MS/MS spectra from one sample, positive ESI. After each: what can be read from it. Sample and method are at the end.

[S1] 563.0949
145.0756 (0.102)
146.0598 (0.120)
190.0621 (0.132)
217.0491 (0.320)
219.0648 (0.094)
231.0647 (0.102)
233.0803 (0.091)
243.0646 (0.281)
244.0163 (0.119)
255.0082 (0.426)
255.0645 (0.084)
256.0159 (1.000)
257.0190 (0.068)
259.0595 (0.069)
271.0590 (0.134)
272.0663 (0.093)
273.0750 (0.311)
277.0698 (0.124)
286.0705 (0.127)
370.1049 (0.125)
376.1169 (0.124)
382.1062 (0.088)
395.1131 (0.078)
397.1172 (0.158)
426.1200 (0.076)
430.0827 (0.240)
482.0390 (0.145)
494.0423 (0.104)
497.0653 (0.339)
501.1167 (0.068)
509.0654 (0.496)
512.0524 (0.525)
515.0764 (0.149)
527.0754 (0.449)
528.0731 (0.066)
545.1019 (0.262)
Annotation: Losses from the precursor: 2 H2O to 527.0754. By mass alone: 145.0756 C9H9N2+. Eluted at 326 s.

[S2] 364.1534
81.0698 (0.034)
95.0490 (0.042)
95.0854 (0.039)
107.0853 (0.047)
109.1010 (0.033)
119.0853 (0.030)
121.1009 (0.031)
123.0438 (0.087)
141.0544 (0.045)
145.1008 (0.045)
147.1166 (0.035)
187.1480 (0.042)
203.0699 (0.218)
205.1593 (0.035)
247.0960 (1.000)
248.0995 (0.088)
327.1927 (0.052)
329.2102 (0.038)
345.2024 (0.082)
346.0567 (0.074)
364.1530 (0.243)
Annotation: Tentative composition C22H22NO4+. This scan alone may not settle the call. (p = 0.79). Eluted at 280 s.

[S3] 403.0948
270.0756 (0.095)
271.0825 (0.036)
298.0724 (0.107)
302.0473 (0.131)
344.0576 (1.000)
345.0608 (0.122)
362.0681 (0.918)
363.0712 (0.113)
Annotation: Probably not a sample metabolite as such: iron adduct ion, FeC18H23N2O5+. (p = 0.65). Eluted at 275 s.

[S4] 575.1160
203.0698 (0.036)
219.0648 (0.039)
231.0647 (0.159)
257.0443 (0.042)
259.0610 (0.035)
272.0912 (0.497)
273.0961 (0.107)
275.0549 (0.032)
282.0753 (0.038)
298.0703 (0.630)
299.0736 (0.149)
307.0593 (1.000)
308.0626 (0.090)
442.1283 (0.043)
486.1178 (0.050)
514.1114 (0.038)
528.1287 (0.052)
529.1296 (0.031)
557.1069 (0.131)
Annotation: Tentative composition C30H23O12+. This scan alone may not settle the call. Eluted at 289 s.

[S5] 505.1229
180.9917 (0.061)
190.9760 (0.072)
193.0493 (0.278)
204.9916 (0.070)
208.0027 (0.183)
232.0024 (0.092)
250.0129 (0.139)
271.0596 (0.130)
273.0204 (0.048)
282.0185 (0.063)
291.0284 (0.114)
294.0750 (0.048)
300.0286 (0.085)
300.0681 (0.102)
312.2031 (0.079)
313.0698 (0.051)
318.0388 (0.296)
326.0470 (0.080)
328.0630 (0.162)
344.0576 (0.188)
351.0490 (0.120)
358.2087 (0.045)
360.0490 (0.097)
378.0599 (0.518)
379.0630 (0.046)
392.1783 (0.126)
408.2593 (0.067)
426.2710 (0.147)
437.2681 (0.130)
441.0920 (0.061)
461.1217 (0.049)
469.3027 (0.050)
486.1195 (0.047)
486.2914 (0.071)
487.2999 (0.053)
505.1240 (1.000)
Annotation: Formula candidates: C18H25N4O11S+ 0.20. Eluted at 277 s.

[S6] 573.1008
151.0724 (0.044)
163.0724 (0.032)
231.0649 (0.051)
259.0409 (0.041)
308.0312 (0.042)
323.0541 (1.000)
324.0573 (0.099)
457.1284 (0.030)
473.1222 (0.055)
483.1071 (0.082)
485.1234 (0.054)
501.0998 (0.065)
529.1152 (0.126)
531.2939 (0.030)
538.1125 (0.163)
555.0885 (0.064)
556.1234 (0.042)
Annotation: C30H21O12+; most likely C30H20O12 as [M+H]+. No structure assigned. (p = 0.84). Eluted at 306 s.

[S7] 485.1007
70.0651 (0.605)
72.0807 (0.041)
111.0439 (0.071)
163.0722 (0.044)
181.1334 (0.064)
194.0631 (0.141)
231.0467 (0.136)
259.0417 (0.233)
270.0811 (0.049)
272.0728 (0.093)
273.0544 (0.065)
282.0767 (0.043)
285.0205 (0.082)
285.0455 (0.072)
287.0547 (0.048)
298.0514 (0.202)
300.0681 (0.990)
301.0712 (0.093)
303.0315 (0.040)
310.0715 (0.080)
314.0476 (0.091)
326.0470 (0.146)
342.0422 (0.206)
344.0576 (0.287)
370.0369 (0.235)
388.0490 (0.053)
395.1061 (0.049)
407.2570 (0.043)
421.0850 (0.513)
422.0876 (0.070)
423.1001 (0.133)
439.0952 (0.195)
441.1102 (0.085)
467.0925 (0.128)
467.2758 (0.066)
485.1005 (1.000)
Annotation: C23H21N2O8S+; most likely C23H20N2O8S as [M+H]+. No structure assigned. (p = 0.75). Eluted at 298 s.

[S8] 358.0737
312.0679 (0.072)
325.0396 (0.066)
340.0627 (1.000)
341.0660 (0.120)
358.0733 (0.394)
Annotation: Formula candidates: C12H17NNaO10+ 0.59; C18H16NO5S+ 0.41. If right, neutral C12H17NO10, [M+Na]+. Losses from the precursor: H2O to 340.0627. Eluted at 321 s.

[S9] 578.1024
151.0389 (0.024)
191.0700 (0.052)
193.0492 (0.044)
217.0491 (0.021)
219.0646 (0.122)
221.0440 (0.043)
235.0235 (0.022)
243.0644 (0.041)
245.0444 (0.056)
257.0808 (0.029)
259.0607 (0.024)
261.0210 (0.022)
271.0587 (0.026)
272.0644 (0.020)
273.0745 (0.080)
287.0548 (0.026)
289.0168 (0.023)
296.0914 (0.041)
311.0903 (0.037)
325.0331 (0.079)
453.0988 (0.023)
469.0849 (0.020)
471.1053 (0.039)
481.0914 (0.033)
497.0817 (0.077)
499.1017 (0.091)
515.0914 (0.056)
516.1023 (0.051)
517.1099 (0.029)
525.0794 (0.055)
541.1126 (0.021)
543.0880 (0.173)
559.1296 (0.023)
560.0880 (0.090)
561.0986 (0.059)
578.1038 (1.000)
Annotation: C30H21NNaO10+; most likely C30H21NO10 as [M+Na]+. No structure assigned. This ion alone may not settle the call. (p = 0.83). Eluted at 306 s.

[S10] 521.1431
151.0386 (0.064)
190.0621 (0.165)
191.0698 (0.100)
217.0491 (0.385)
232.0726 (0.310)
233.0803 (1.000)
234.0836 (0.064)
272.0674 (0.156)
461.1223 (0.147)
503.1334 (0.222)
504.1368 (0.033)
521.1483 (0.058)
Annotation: C28H25O10+; most likely C28H24O10 as [M+H]+. No structure assigned. (p = 0.87). Eluted at 327 s.

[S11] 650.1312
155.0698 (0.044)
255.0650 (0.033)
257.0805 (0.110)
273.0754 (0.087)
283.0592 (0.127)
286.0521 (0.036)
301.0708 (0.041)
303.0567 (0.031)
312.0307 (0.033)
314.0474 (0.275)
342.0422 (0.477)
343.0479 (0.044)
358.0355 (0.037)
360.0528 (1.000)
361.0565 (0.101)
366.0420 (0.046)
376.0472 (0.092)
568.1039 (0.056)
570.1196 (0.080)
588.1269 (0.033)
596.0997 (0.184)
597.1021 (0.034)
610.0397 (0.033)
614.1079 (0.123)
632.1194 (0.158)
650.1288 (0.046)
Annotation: Losses from the precursor: H2O to 632.1194, 3 H2O to 596.0997. Eluted at 322 s.

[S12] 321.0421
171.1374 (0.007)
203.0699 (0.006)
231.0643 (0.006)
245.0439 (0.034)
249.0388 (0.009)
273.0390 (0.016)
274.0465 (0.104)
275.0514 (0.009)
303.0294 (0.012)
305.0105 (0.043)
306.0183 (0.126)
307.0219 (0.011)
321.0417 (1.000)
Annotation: Likely metal adduct ion. (p = 0.51). Eluted at 314 s.

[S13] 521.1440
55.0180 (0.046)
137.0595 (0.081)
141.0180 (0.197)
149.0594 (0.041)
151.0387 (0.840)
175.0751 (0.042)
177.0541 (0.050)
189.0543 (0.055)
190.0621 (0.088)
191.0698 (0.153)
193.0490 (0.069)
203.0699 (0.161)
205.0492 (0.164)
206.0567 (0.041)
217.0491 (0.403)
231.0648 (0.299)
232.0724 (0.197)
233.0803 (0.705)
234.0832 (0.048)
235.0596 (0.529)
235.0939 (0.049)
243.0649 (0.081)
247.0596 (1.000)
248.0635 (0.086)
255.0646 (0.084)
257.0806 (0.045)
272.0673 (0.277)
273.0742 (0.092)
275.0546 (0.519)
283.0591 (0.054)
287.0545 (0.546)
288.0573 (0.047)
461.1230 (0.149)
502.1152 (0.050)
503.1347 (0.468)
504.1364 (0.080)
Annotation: C28H25O10+; most likely C28H24O10 as [M+H]+. No structure assigned. This scan alone may not settle the call. (p = 0.78). Eluted at 305 s.

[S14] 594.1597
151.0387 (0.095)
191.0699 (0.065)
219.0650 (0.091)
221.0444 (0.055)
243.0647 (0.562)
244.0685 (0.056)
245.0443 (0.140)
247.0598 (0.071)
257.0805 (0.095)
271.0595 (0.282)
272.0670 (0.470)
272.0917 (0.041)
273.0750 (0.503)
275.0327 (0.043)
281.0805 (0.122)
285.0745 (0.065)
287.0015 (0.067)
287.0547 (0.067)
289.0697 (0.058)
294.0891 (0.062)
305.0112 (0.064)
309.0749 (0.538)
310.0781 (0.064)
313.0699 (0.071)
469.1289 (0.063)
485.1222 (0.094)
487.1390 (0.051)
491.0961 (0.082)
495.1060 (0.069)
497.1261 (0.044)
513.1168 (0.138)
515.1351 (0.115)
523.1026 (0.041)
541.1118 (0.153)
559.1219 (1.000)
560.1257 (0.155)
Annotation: C30H28NO12+; most likely C30H24O12 as [M+NH4]+. No structure assigned. (p = 0.81). Eluted at 320 s.

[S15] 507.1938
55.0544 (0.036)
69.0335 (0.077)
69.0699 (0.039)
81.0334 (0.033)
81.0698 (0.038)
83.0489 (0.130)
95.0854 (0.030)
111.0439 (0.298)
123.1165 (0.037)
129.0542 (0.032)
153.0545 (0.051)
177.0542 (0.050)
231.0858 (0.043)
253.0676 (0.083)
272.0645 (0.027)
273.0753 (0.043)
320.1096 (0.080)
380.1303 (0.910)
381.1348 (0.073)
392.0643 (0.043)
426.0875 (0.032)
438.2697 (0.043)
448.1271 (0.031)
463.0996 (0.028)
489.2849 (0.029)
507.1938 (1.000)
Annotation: Formula candidates: C28H31N2O5S+ 0.22. By mass alone: 111.0439 C6H7O2+, 83.0489 C5H7O+, 69.0335 C4H5O+. Eluted at 322 s.

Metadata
Organism or sample type: Alternaria
Mass spectrometer: Q Exactive
Extract: ethyl acetate
Method: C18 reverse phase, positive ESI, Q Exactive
Material: fungal culture extract
Time: 3 weeks
Data set: Chemical and Genetic Fungal Diversity
Tags: LCMS, ALTERNARIA
Accession: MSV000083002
